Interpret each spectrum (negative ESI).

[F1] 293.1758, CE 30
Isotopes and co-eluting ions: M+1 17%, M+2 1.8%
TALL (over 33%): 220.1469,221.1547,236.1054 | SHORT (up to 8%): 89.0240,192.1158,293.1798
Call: Tentative formulas, best first: C17H25O4-, score 0.89. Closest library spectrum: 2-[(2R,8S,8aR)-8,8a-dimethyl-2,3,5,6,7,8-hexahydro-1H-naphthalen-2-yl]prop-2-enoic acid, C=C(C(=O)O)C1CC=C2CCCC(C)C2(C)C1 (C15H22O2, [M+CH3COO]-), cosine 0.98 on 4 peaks; too weak to name it. Retention time: 9.2 min.

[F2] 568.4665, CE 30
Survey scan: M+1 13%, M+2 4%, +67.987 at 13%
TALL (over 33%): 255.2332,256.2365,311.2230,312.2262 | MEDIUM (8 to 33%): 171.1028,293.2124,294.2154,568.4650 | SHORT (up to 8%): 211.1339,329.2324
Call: Ion formula C34H63O6-; adduct and structure open. The selected precursor is its M+1 isotope peak. Confidence 0.97. Retention time: 9.2 min.

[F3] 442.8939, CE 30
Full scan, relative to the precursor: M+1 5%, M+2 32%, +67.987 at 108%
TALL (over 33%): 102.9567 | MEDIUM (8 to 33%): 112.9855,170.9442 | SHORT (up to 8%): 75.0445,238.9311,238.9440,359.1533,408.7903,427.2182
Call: Reads as inorganic or metal-containing ion. Confidence 0.80. Retention time: 9.2 min.

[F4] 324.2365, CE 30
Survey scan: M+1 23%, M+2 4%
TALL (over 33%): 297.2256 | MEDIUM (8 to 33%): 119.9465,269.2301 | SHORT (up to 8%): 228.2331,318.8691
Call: Precursor loses HCN to 297.2256. Tentative formulas, best first: C19H34NOS-, score 0.89. The first would be C19H35NOS as [M-H]-. Assuming C19H34NOS-: fragment formulas: 297.2256 C18H33OS-, 269.2301 C17H33S-, 228.2331 C14H30NO-. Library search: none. Retention time: 9.2 min.

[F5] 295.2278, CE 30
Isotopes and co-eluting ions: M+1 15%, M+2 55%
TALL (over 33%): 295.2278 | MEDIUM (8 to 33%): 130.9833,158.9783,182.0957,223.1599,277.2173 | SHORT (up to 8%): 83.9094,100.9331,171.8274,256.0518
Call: Ion formula C18H31O3-; adduct and structure open. May be an in-source fragment. Retention time: 9.2 min.

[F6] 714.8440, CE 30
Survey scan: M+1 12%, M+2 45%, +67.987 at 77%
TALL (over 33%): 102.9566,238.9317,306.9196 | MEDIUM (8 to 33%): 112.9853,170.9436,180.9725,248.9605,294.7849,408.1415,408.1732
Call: Reads as salt cluster ion (C10H10O20ClNa10-). Confidence 0.77. Retention time: 9.2 min.

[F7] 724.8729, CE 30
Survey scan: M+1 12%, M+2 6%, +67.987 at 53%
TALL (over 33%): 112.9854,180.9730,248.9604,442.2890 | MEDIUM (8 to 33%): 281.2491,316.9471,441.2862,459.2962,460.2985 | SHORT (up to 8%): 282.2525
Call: Reads as salt cluster ion (C11H7O18F6Na8-). Confidence 0.85. Retention time: 9.3 min.

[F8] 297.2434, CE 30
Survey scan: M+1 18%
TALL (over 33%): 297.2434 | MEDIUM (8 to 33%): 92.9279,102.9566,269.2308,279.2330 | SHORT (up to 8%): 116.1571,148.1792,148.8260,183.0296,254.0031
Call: Ion formula C18H33O3-; adduct and structure open. A better scan would help confirm this. Retention time: 9.3 min.

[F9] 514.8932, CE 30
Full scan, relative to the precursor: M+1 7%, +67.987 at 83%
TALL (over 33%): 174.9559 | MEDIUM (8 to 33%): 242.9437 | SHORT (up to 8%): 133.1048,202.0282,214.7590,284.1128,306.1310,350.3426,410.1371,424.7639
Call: Reads as inorganic or metal-containing ion. Confidence 0.65. Retention time: 9.3 min.

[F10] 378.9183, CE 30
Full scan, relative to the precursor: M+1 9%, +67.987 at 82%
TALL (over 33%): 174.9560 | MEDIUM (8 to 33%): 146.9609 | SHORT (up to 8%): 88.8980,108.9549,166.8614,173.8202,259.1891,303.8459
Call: Reads as inorganic or metal-containing ion. Confidence 0.65. Retention time: 9.3 min.

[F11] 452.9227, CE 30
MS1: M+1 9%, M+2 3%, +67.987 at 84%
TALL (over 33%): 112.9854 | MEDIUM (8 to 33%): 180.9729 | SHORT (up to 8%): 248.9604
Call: Reads as salt cluster ion (C7H7O14Na6-). Confidence 0.96. Retention time: 9.3 min.

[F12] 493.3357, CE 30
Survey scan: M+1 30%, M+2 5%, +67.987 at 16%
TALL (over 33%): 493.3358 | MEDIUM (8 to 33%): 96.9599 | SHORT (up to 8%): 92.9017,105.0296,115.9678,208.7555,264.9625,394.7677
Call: Likely beta-Sitosteryl sulfate, CCC(CCC(C)C1CCC2C3CC=C4CC(OS(=O)(=O)O)CCC4(C)C3CCC12C)C(C)C or a close isomer (C29H50O4S, [M-H]-). Likely class: Steroids and steroid derivatives. Confidence 0.74. Retention time: 9.3 min.
Chance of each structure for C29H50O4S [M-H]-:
beta-Sitosteryl sulfate, CCC(CCC(C)C1CCC2C3CC=C4CC(OS(=O)(=O)O)CCC4(C)C3CCC12C)C(C)C 28%
CCC(CCC(C)C1CCC2C3=CCC4CC(OS(=O)(=O)O)CCC4(C)C3CCC21C)C(C)C 13%
CC(C)CCCC(C)C1CCC2(C)C3CC=C4CC(OS(=O)(=O)O)CCC4(C)C3(C)CCC12C 9%
CCC(CCC(C)C1CCC2C3C=CC4CC(OS(=O)(=O)O)CCC4(C)C3CCC12C)C(C)C 6%
none of these 44%
Annotated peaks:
96.9599 HO4S-
493.3358 precursor

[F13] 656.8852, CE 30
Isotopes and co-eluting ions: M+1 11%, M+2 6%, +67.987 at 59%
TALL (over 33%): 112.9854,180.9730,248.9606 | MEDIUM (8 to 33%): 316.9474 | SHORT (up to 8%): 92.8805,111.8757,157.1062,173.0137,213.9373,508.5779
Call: Reads as inorganic or metal-containing ion. Confidence 0.80. Retention time: 9.3 min.

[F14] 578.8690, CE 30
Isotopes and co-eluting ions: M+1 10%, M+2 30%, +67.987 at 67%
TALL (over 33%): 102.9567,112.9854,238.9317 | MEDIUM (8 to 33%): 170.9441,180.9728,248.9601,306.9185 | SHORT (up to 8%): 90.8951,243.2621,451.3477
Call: Reads as inorganic or metal-containing ion. Confidence 0.80. Retention time: 9.3 min.

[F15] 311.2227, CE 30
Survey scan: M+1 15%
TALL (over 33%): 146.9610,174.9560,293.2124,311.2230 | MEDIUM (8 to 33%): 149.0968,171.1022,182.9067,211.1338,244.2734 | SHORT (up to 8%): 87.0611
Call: Ion formula probably C18H31O4-. Retention time: 9.3 min.

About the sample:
Organism: Helicoverpa armigera
Mass spectrometer: Thermo Fusion Tribrid Orbitrap
Preparation in this study: Lipids extracted from whole larvae with MTBE/methanol/water (Matyash); reversed-phase UPLC, Orbitrap Fusion Tribrid, ESI positive and negative modes, MS1 120,000 resolution, data-dependent MS/MS.
Medium: artificial diet
Treatment: artificial diet (control)
Material: whole larvae
Time: late response (48 h)
Method: negative mode
Title: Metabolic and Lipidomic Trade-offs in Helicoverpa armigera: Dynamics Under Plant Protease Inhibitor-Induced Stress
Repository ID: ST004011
